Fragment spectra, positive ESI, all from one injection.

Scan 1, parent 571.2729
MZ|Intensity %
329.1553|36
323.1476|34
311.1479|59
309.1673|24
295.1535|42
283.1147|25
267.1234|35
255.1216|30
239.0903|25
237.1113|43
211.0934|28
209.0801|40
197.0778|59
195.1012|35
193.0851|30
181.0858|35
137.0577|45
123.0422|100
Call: Not annotated. Elutes at 615 s.

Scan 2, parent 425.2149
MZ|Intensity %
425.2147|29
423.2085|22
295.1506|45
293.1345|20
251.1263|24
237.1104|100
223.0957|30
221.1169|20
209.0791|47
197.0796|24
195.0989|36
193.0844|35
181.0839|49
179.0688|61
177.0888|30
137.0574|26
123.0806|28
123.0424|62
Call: Likely formula C20H34O8 ([M+Na]+, ion C20H34NaO8+). Elutes at 618 s.
Peak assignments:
  123.0424 = C5H8NaO2+
  123.0806 = C8H11O+
  137.0574 = C6H10NaO2+
  177.0888 = C9H14NaO2+
  179.0688 = C8H12NaO3+
  181.0839 = C8H14NaO3+
  193.0844 = C9H14NaO3+
  195.0989 = C9H16NaO3+
  197.0796 = C8H14NaO4+
  209.0791 = C9H14NaO4+
  221.1169 = C13H17O3+
  237.1104 = C11H18NaO4+ loss of C9H16O4
  251.1263 = C12H20NaO4+ loss of C8H14O4

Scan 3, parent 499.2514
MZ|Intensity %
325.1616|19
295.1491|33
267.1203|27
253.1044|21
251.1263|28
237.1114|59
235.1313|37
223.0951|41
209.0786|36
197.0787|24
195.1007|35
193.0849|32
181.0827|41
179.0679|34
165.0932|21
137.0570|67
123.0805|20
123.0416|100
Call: Fragments with one fitting formula: 123.0805 C8H11O+. Elutes at 630 s.

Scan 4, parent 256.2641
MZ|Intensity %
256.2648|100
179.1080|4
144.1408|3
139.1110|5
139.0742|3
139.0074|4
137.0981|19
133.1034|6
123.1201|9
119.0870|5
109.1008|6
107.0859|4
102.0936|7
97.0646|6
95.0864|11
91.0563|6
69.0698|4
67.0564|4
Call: Best ion formula, uncertain: C16H34NO+. Elutes at 495 s.

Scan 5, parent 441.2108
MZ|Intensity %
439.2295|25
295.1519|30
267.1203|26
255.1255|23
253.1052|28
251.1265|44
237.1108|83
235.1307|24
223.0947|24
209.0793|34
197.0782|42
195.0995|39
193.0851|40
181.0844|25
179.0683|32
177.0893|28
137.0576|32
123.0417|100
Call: Likely formula C20H34O9 ([M+Na]+, ion C20H34NaO9+). Elutes at 641 s.
Peak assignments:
  123.0417 = C5H8NaO2+
  137.0576 = C6H10NaO2+
  177.0893 = C9H14NaO2+
  179.0683 = C8H12NaO3+
  181.0844 = C8H14NaO3+
  195.0995 = C9H16NaO3+
  197.0782 = C8H14NaO4+
  209.0793 = C9H14NaO4+
  223.0947 = C10H16NaO4+
  235.1307 = C12H20NaO3+
  237.1108 = C11H18NaO4+
  251.1265 = C12H20NaO4+ loss of C8H14O5
  253.1052 = C11H18NaO5+ loss of C9H16O4
  267.1203 = C12H20NaO5+ loss of C8H14O4
  295.1519 = C14H24NaO5+ loss of C6H10O4

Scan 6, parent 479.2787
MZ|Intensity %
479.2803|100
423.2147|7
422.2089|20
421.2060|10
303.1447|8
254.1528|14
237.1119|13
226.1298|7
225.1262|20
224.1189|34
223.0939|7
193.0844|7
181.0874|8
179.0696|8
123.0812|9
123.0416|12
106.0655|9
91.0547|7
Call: Fragments with one fitting formula: 123.0812 C8H11O+, 106.0655 C7H8N+, 91.0547 C7H7+. Elutes at 653 s.

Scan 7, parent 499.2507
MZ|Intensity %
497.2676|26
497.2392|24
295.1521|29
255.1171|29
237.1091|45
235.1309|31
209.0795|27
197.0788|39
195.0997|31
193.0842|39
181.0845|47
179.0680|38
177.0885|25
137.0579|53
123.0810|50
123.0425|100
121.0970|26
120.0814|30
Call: Fragments with one fitting formula: 123.0810 C8H11O+, 121.0970 C4H13N2O2+, 120.0814 C8H10N+. Elutes at 659 s.

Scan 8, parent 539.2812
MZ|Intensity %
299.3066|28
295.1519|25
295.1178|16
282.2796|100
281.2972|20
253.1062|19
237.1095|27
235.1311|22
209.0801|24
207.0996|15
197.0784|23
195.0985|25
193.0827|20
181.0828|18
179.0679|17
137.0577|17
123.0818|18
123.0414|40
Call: Not annotated. Elutes at 666 s.

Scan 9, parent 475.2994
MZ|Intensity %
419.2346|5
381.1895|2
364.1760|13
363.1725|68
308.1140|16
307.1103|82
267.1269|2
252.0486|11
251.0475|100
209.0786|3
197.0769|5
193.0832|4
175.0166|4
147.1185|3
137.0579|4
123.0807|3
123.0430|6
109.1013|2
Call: Likely formula C28H43O4P ([M+H]+, ion C28H44O4P+). Elutes at 500 s.
Ranked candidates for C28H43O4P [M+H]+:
  bis(2,4-ditert-butylphenyl) hydrogen phosphate, CC(C)(C)c1ccc(OP(=O)(O)Oc2ccc(C(C)(C)C)cc2C(C)(C)C)c(C(C)(C)C)c1 (30%)
  bis(2,6-ditert-butylphenyl) hydrogen phosphate, CC(C)(C)c1cccc(C(C)(C)C)c1OP(=O)(O)Oc1c(C(C)(C)C)cccc1C(C)(C)C (7%)
  CC(C)(C)CC(C)(C)c1ccc(OP(=O)(O)Oc2ccc(C(C)(C)CC(C)(C)C)cc2)cc1 (4%)
  bis(3,5-ditert-butylphenyl) hydrogen phosphate, CC(C)(C)c1cc(OP(=O)(O)Oc2cc(C(C)(C)C)cc(C(C)(C)C)c2)cc(C(C)(C)C)c1 (3%)
  not listed (56%)
Peak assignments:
  251.0475 = C12H12O4P+
  307.1103 = C16H20O4P+ loss of C12H24
  363.1725 = C20H28O4P+ loss of C8H16
  419.2346 = C24H36O4P+ loss of C4H8

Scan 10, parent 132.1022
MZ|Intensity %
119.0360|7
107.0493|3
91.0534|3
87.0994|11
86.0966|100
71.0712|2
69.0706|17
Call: Tentatively Leucine, CC(C)CC(N)C(=O)O or a related isomer (C6H13NO2, [M+H]+). Class: Carboxylic acids and derivatives. Elutes at 20 s.
Ranked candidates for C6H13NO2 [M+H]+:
  Leucine, CC(C)CC(N)C(=O)O (61%)
  Isoleucine, CCC(C)C(N)C(=O)O (5%)
  not listed (34%)
Peak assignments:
  69.0706 = C5H9+ loss of CH5NO2
  86.0966 = C5H12N+ loss of CH2O2

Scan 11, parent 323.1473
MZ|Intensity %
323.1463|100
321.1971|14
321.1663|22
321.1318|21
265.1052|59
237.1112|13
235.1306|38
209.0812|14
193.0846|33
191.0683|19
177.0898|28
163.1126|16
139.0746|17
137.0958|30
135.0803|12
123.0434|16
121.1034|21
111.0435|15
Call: Best ion formula, uncertain: C15H24NaO6+. Elutes at 642 s.
Peak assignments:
  111.0435 = C6H7O2+
  123.0434 = C7H7O2+
  135.0803 = C9H11O+ loss of C6H13NaO5
  137.0958 = C9H13O+ loss of C6H11NaO5
  163.1126 = C11H15O+ loss of C4H9NaO5
  177.0898 = C9H14NaO2+ loss of C6H10O4
  191.0683 = C9H12NaO3+ loss of C6H12O3
  193.0846 = C9H14NaO3+ loss of C6H10O3
  209.0812 = C11H13O4+ loss of C4H11NaO2
  235.1306 = C12H20NaO3+ loss of C3H4O3
  237.1112 = C11H18NaO4+ loss of C4H6O2
  265.1052 = C12H18NaO5+ loss of C3H6O
  323.1463 = C15H24NaO6+ (precursor)

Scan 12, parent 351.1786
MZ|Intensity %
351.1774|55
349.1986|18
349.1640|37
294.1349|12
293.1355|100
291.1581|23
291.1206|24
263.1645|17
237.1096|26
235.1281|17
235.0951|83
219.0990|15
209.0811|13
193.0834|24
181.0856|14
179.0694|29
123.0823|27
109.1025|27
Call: Likely formula C17H28O6 ([M+Na]+, ion C17H28NaO6+). Elutes at 656 s.
Peak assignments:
  181.0856 = C10H13O3+ loss of C7H15NaO3
  193.0834 = C9H14NaO3+ loss of C8H14O3
  209.0811 = C11H13O4+ loss of C6H15NaO2
  219.0990 = C11H16NaO3+ loss of C6H12O3
  235.0951 = C11H16NaO4+ loss of C6H12O2
  237.1096 = C11H18NaO4+ loss of C6H10O2
  263.1645 = C16H23O3+ loss of CH5NaO3
  291.1206 = C14H20NaO5+ loss of C3H8O
  291.1581 = C15H24NaO4+ loss of C2H4O2
  293.1355 = C14H22NaO5+ loss of C3H6O
  351.1774 = C17H28NaO6+ (precursor)

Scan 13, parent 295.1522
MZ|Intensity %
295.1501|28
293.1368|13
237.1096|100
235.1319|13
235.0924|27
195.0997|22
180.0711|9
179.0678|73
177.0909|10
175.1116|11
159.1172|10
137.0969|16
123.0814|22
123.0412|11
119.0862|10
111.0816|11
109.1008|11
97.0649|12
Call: Tentatively Puromycin aminonucleoside, CN(C)c1ncnc2c1ncn2C1OC(CO)C(N)C1O (C12H18N6O3, [M+H]+). This spectrum alone may not be enough to confirm it. Elutes at 654 s.
Ranked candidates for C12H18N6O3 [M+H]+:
  Puromycin aminonucleoside, CN(C)c1ncnc2c1ncn2C1OC(CO)C(N)C1O (52%)
  CN(C)c1ncnc2c1ncn2C1OC(CO)C(O)C1N (3%)
  not listed (45%)
Peak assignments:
  97.0649 = C6H9O+ loss of C6H10N6O2
  109.1008 = C8H13+ loss of C4H6N6O3
  111.0816 = C7H11O+ loss of C5H8N6O2
  123.0814 = C8H11O+ loss of C4H8N6O2
  175.1116 = C10H13N3+•
  179.0678 = C6H7N6O+ loss of C6H12O2
  195.0997 = C7H11N6O+ loss of C5H8O2
  237.1096 = C9H13N6O2+ loss of C3H6O
  295.1501 = C12H19N6O3+ (precursor)

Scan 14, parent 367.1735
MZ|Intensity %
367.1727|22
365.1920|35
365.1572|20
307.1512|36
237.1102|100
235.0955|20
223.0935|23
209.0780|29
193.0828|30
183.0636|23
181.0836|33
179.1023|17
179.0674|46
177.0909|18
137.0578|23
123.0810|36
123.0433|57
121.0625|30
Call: Best ion formula, uncertain: C17H28NaO7+. Elutes at 665 s.
Peak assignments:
  121.0625 = C6H10NaO+
  123.0810 = C8H11O+
  137.0578 = C6H10NaO2+
  177.0909 = C11H13O2+ loss of C6H15NaO5
  179.0674 = C8H12NaO3+ loss of C9H16O4
  181.0836 = C8H14NaO3+ loss of C9H14O4
  183.0636 = C7H12NaO4+ loss of C10H16O3
  209.0780 = C9H14NaO4+ loss of C8H14O3
  235.0955 = C11H16NaO4+ loss of C6H12O3
  237.1102 = C11H18NaO4+ loss of C6H10O3
  307.1512 = C15H24NaO5+ loss of C2H4O2
  367.1727 = C17H28NaO7+ (precursor)

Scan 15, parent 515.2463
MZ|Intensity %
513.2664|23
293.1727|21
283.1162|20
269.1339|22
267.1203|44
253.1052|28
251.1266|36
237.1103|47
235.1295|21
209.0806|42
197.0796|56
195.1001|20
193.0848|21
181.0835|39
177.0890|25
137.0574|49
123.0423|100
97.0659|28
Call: Best ion formula, uncertain: C21H35N6O9+. This spectrum alone may not be enough to confirm it. Elutes at 602 s.
Peak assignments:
  97.0659 = C6H9O+
  177.0890 = C7H9N6+
  181.0835 = C6H9N6O+
  193.0848 = C9H11N3O2+•
  195.1001 = C7H11N6O+
  197.0796 = C8H11N3O3+•
  209.0806 = C11H13O4+
  235.1295 = C9H19N2O5+
  237.1103 = C9H13N6O2+
  251.1266 = C10H15N6O2+
  253.1052 = C9H13N6O3+
  283.1162 = C10H15N6O4+

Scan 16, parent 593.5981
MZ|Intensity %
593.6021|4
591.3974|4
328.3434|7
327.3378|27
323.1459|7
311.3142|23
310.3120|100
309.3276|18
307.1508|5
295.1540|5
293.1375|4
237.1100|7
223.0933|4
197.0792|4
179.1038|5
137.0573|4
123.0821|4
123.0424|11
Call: Tentatively CCCCCCCCCCCCCCCCCC(=O)NCCNC(=O)CCCCCCCCCCCCCCCCC or a related isomer (C38H76N2O2, [M+H]+). A better scan would help confirm this. Elutes at 680 s.
Ranked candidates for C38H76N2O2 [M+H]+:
  CCCCCCCCCCCCCCCCCC(=O)NCCNC(=O)CCCCCCCCCCCCCCCCC (63%)
  N-(2-aminoethyl)-N-octadecanoyloctadecanamide, CCCCCCCCCCCCCCCCCC(=O)N(CCN)C(=O)CCCCCCCCCCCCCCCCC (3%)
  CC(C)CCCCCCCCCCCCCCC(=O)NCCNC(=O)CCCCCCCCCCCCCCC(C)C (3%)
  not listed (31%)
Peak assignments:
  309.3276 = C20H41N2+
  310.3120 = C20H40NO+
  327.3378 = C20H43N2O+
  593.6021 = C38H77N2O2+ (precursor)

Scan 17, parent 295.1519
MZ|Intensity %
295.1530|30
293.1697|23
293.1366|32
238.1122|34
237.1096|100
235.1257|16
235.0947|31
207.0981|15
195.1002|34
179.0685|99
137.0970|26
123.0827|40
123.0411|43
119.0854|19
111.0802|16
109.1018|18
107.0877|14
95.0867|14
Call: Best ion formula, uncertain: C14H24NaO5+. A better scan would help confirm this. Elutes at 623 s.
Ranked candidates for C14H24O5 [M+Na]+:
  1,2-bis[(4S)-2,2-dimethyl-1,3-dioxolan-4-yl]but-3-en-2-ol, C=CC(O)(CC1COC(C)(C)O1)C1COC(C)(C)O1 (12%)
  not listed (88%)
Peak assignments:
  95.0867 = C7H11+
  109.1018 = C8H13+ loss of C6H11NaO5
  111.0802 = C7H11O+ loss of C7H13NaO4
  119.0854 = C9H11+ loss of C5H13NaO5
  123.0411 = C5H8NaO2+ loss of C9H16O3
  137.0970 = C9H13O+ loss of C5H11NaO4
  179.0685 = C8H12NaO3+ loss of C6H12O2
  195.1002 = C9H16NaO3+ loss of C5H8O2
  235.0947 = C11H16NaO4+ loss of C3H8O
  237.1096 = C11H18NaO4+ loss of C3H6O
  295.1530 = C14H24NaO5+ (precursor)

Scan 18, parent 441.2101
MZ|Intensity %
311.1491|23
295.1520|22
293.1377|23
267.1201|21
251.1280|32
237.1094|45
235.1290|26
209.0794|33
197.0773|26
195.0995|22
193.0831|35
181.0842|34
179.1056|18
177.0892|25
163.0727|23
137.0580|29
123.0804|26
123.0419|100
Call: Likely formula C20H34O9 ([M+Na]+, ion C20H34NaO9+). Elutes at 611 s.
Peak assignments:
  123.0419 = C5H8NaO2+
  123.0804 = C8H11O+
  137.0580 = C6H10NaO2+
  163.0727 = C8H12NaO2+
  177.0892 = C9H14NaO2+
  179.1056 = C9H16NaO2+
  181.0842 = C8H14NaO3+
  193.0831 = C9H14NaO3+
  195.0995 = C9H16NaO3+
  209.0794 = C9H14NaO4+
  237.1094 = C11H18NaO4+
  251.1280 = C14H19O4+ loss of C6H15NaO5
  267.1201 = C12H20NaO5+ loss of C8H14O4
  293.1377 = C14H22NaO5+ loss of C6H12O4
  295.1520 = C14H24NaO5+ loss of C6H10O4
  311.1491 = C16H23O6+ loss of C4H11NaO3

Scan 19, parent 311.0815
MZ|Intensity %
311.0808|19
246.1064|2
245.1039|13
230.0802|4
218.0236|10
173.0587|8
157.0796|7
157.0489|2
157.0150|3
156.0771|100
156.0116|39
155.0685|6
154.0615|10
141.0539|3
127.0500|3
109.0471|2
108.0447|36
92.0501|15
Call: [M+H]+ of C12H14N4O4S, probably Sulfadimethoxine, COc1cc(NS(=O)(=O)c2ccc(N)cc2)nc(OC)n1. Elutes at 261 s.
Ranked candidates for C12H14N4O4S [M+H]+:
  Sulfadimethoxine, COc1cc(NS(=O)(=O)c2ccc(N)cc2)nc(OC)n1 (79%)
  sulphamoprine, COc1cc(OC)nc(NS(=O)(=O)c2ccc(N)cc2)n1 (9%)
  Sulfadoxine, COc1ncnc(NS(=O)(=O)c2ccc(N)cc2)c1OC (5%)
  not listed (7%)
Peak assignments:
  92.0501 = C6H6N+ from *c1ccc(N)cc1
  108.0447 = C6H6NO+
  154.0615 = C6H8N3O2+ from *Nc1cc(OC)nc(OC)n1
  156.0116 = C6H6NO2S+ from *S(=O)(=O)c1ccc(N)cc1
  156.0771 = C6H10N3O2+ from *Nc1cc(OC)nc(OC)n1
  218.0236 = C6H8N3O4S+ from *S(=O)(=O)Nc1cc(OC)nc(OC)n1
  245.1039 = C12H13N4O2+ loss of H2O2S
  311.0808 = C12H15N4O4S+ (precursor)

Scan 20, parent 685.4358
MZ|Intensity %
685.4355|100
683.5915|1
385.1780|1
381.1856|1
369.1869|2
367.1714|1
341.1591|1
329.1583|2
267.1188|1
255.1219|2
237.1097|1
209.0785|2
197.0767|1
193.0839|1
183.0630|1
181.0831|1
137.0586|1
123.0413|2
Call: Best ion formula, uncertain: C42H63NaO4P+. This ion alone may not settle the call. Elutes at 692 s.

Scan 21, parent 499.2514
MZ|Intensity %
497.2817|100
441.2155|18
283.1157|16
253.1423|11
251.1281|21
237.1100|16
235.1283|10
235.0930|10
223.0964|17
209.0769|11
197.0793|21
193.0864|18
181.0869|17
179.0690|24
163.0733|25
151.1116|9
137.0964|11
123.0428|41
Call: Fragments with one fitting formula: 137.0964 C9H13O+. Elutes at 499 s.

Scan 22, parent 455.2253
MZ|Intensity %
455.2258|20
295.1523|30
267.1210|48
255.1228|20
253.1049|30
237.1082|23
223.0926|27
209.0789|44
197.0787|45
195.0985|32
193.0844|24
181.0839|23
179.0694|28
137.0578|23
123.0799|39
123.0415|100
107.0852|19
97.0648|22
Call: Best ion formula, uncertain: C21H36NaO9+. This spectrum alone may not be enough to confirm it. Elutes at 670 s.
Peak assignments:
  97.0648 = C6H9O+
  107.0852 = C8H11+
  123.0415 = C5H8NaO2+
  123.0799 = C8H11O+
  137.0578 = C6H10NaO2+
  181.0839 = C8H14NaO3+
  193.0844 = C9H14NaO3+
  197.0787 = C8H14NaO4+
  209.0789 = C9H14NaO4+
  253.1049 = C11H18NaO5+
  255.1228 = C13H19O5+
  267.1210 = C12H20NaO5+ loss of C9H16O4
  295.1523 = C14H24NaO5+ loss of C7H12O4
  455.2258 = C21H36NaO9+ (precursor)

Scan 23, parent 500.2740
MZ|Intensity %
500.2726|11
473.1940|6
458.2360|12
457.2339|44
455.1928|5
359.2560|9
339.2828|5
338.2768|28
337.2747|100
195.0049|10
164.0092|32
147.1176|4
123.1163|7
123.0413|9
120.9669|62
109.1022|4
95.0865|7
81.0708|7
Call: Likely the lipid LPE 18:2 (C23H44NO7P, [M+Na]+). Elutes at 399 s.
Peak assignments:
  81.0708 = C6H9+
  95.0865 = C7H11+
  109.1022 = C8H13+
  123.0413 = C5H8NaO2+
  123.1163 = C9H15+
  147.1176 = C11H15+
  164.0092 = C2H8NNaO4P+
  337.2747 = C21H37O3+ loss of C2H7NNaO4P
  359.2560 = C21H36NaO3+ loss of C2H8NO4P
  457.2339 = C21H39NaO7P+ loss of C2H5N
  500.2726 = C23H44NNaO7P+ (precursor)

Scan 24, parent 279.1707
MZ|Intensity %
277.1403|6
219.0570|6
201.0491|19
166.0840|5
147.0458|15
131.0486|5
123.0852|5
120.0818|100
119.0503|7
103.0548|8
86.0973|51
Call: Tentatively 2-[[(2S)-2-amino-3-phenylpropanoyl]amino]hexanoic acid, CCCCC(NC(=O)C(N)Cc1ccccc1)C(=O)O or a related isomer (C15H22N2O3, [M+H]+). A better scan would help confirm this. Elutes at 213 s.
Peak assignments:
  86.0973 = C5H12N+ loss of C10H11NO3
  103.0548 = C8H7+ loss of C7H16N2O3
  119.0503 = C8H7O+ loss of C7H16N2O2
  120.0818 = C8H10N+ loss of C7H13NO3
  131.0486 = C9H7O+ loss of C6H16N2O2

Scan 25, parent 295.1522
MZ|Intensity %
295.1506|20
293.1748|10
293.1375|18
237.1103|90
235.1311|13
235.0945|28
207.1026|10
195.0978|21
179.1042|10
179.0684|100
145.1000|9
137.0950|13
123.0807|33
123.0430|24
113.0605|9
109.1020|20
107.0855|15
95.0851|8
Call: Best ion formula, uncertain: C14H24NaO5+. This spectrum alone may not be enough to confirm it. Elutes at 687 s.
Ranked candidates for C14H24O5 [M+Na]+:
  CC(=O)OC1CC(C(C)(C)O)C(OC(C)=O)CC1C (17%)
  CC(=O)OCC(C)C1OCC(OC(C)=O)C(C)C1C (3%)
  CCC1(C(C)C)OC(OC(C)=O)C(OC(C)=O)C1C (3%)
  not listed (77%)
Peak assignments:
  95.0851 = C7H11+
  107.0855 = C8H11+ loss of C6H13NaO5
  109.1020 = C8H13+ loss of C6H11NaO5
  113.0605 = C6H9O2+ loss of C8H15NaO3
  123.0807 = C8H11O+ loss of C6H13NaO4
  137.0950 = C7H14NaO+ loss of C7H10O4
  179.0684 = C8H12NaO3+ loss of C6H12O2
  179.1042 = C9H16NaO2+ loss of C5H8O3
  207.1026 = C12H15O3+ loss of C2H9NaO2
  235.0945 = C11H16NaO4+ loss of C3H8O
  235.1311 = C12H20NaO3+ loss of C2H4O2
  237.1103 = C11H18NaO4+ loss of C3H6O
  295.1506 = C14H24NaO5+ (precursor)

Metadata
Species named by the depositors: Homo sapiens
Acquired on: maXis
Material: green.pepper
Extract: ethanol
Method: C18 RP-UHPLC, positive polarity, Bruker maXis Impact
Title: CIAO C18-LC-MS/MS Positive Polarity
